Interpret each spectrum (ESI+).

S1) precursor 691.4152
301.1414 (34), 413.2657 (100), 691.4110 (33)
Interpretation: Assigned ions: 413.2657 C24H38NaO4+, 301.1414 C16H22NaO4+. Best ion formula, uncertain: C40H60NaO8+. Confidence 0.59. Eluted at 8.7 min.

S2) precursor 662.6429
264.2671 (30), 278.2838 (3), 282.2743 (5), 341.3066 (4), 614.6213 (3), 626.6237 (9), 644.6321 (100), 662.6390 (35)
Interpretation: Tentatively the lipid Cer 43:2;O2 (C43H83NO3, [M+H]+). Confidence 0.56. Eluted at 8.7 min.

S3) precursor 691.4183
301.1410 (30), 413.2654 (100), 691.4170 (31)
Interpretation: Best ion formula, uncertain: C40H60NaO8+. A better scan would help confirm this. Confidence 0.72. Eluted at 9.2 min.

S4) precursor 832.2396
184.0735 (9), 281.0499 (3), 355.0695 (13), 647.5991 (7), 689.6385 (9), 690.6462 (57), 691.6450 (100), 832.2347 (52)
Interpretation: Reads as siloxane background ion. A better scan would help confirm this. Confidence 0.93. Eluted at 9.0 min.

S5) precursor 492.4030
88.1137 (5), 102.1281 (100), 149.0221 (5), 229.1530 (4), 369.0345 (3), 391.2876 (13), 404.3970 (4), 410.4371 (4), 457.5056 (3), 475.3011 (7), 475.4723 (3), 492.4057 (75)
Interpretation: Best ion formula, uncertain: C30H54NO4+. A better scan would help confirm this. Confidence 0.69. Eluted at 9.2 min.

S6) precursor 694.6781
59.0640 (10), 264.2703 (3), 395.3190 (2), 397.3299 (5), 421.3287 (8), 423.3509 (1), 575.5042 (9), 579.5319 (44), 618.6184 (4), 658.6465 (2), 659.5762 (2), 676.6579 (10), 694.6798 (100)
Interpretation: Reads as inorganic or metal-containing ion. A better scan would help confirm this. Confidence 0.78. Eluted at 8.7 min.

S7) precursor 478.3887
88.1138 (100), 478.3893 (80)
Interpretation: Best ion formula, uncertain: C29H52NO4+. A better scan would help confirm this. Eluted at 8.6 min.

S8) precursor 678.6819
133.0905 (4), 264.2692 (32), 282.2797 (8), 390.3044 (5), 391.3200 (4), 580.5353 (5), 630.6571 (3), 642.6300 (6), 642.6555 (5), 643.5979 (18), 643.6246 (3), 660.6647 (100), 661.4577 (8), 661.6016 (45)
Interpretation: Reads as inorganic or metal-containing ion. A better scan would help confirm this. Confidence 0.66. Eluted at 8.8 min.

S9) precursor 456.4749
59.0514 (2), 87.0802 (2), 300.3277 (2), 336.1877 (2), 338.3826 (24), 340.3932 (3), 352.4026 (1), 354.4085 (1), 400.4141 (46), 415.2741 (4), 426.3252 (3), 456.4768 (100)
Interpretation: Composition C29H62NO2+; not identified further. A better scan would help confirm this. Confidence 0.93. Eluted at 8.6 min.

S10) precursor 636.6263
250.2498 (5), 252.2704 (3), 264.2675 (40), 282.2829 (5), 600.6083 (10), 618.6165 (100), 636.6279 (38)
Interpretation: Fragment formulas: 618.6165 C41H80NO2+, 264.2675 C18H34N+. Tentatively the lipid Cer 41:1;O2 (C41H81NO3, [M+H]+). Confidence 0.55. Eluted at 8.7 min.

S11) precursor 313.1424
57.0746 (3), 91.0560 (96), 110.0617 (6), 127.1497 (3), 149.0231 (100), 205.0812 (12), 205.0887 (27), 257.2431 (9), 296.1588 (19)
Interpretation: Composition C19H21O4+; not identified further. A better scan would help confirm this. Eluted at 8.8 min.

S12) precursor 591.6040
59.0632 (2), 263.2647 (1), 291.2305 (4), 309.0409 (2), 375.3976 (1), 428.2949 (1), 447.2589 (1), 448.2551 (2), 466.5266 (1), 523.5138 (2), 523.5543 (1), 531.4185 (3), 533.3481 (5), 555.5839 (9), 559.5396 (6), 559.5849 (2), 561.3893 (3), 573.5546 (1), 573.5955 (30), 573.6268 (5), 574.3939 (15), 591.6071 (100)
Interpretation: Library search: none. No confident formula. Losses from the precursor: H2O to 573.5955, 2 H2O to 555.5839. Eluted at 9.2 min.

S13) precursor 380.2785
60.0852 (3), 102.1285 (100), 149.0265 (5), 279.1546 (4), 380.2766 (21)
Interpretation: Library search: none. Candidate ion formulas, none certain: C22H38NO4+, score 0.60. Small ions: 102.1285 C6H16N+. Eluted at 8.7 min.

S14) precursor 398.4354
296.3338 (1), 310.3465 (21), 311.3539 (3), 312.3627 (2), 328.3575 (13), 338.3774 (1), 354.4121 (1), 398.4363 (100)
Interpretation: Composition C26H56NO+; not identified further. A better scan would help confirm this. Confidence 0.95. Eluted at 8.9 min.

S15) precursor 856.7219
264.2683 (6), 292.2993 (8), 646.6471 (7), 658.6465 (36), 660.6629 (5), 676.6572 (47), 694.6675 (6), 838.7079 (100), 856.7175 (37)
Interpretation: Tentatively the lipid HexCer 44:1;O3 (C50H97NO9, [M+H]+). Confidence 0.50. Eluted at 8.6 min.

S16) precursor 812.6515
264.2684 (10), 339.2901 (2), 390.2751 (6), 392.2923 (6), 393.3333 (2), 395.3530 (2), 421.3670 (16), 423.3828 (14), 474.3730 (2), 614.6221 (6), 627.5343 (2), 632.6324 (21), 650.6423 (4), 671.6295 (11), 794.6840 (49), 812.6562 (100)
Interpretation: Composition C47H91NO7P+; not identified further. Class: Glycerophospholipids. Confidence 0.93. Eluted at 8.7 min.

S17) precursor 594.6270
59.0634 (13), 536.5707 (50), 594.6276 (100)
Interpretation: Reads as inorganic or metal-containing ion. Confidence 0.80. Eluted at 8.8 min.

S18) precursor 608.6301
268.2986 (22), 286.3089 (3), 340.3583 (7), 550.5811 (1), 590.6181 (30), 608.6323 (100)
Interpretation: Likely formula C40H81NO2 ([M+H]+, ion C40H82NO2+). Class: Fatty Acyls. Confidence 1.00. Eluted at 8.9 min.
Chance of each structure for C40H81NO2 [M+H]+: N-[(2S,3R)-3-hydroxyoctadecan-2-yl]docosanamide, CCCCCCCCCCCCCCCCCCCCCC(=O)NC(C)C(O)CCCCCCCCCCCCCCC 0.30 | CCCCCCCCCCCCCCCCCCCCCC(=O)NC(CO)CCCCCCCCCCCCCCCC (in silico) 0.05 | none of these 0.65

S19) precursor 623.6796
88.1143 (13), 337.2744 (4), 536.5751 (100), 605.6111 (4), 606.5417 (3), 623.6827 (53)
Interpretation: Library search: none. Candidate ion formulas, none certain: C41H87N2O+, score 0.26. Eluted at 8.9 min.

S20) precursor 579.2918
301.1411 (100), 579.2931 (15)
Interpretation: Composition C32H44NaO8+; not identified further. A better scan would help confirm this. Confidence 0.94. Eluted at 9.2 min.

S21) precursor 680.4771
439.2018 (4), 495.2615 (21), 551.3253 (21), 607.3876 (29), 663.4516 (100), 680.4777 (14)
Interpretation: Tentatively Tris(2,4-di-tert-butylphenyl)phosphate, CC(C)(C)c1ccc(OP(=O)(Oc2ccc(C(C)(C)C)cc2C(C)(C)C)Oc2ccc(C(C)(C)C)cc2C(C)(C)C)c(C(C)(C)C)c1 (C42H63O4P, [M+NH4]+). Class: Organic phosphoric acids and derivatives. Confidence 0.61. Eluted at 8.8 min.
Chance of each structure for C42H63O4P [M+NH4]+: Tris(2,4-di-tert-butylphenyl)phosphate, CC(C)(C)c1ccc(OP(=O)(Oc2ccc(C(C)(C)C)cc2C(C)(C)C)Oc2ccc(C(C)(C)C)cc2C(C)(C)C)c(C(C)(C)C)c1 0.61 | tris(3,5-ditert-butylphenyl) phosphate, CC(C)(C)c1cc(OP(=O)(Oc2cc(C(C)(C)C)cc(C(C)(C)C)c2)Oc2cc(C(C)(C)C)cc(C(C)(C)C)c2)cc(C(C)(C)C)c1 0.04 | none of these 0.35

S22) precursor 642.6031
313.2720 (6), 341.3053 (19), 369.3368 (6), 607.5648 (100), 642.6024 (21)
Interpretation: Fragment formulas: 607.5648 C39H75O4+, 369.3368 C23H45O3+, 341.3053 C21H41O3+. Best ion formula, uncertain: C39H80NO5+. Eluted at 8.9 min.

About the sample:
Organism: Mus musculus
Run details: material: dorsal root ganglia; treatment: high-fat diet plus streptozotocin; time: 24 weeks of age; strain: C57BL/6
Data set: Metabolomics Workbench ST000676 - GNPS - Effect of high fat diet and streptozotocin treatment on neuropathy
